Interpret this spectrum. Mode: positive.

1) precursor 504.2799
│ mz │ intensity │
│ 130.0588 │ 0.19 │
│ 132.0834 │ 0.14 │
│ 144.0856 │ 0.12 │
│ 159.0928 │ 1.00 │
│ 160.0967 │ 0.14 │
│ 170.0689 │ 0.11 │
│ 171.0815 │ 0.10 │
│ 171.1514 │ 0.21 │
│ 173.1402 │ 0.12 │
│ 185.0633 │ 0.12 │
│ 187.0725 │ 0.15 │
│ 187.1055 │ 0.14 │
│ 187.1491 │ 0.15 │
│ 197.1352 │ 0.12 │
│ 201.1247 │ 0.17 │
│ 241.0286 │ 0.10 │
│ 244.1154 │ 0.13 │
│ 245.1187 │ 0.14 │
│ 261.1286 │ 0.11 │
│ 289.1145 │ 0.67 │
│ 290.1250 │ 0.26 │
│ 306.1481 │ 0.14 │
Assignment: Ion formula probably C25H38N5O6+. A better scan would help confirm this. Retention 2.9 min.
Peak formulas, by exact mass: 159.0928 C10H11N2+; 171.0815 C12H11O+; 173.1402 C7H17N4O+; 187.0725 C7H11N2O4+; 187.1491 C14H19+; 201.1247 C9H17N2O3+; 244.1154 C11H18NO5+; 245.1187 C15H17O3+; 261.1286 C19H17O+; 289.1145 C10H17N4O6+; 290.1250 C13H16N5O3+; 306.1481 C15H20N3O4+

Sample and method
Source given for the study: animalia
Instrument: maXis
Preparation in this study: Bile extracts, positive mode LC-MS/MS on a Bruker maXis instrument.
Method: positive mode LC-MS/MS, maXis
Material: bile
Dataset: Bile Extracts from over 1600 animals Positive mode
Keywords: Bile Acids, Animals, Bile Salts
Repository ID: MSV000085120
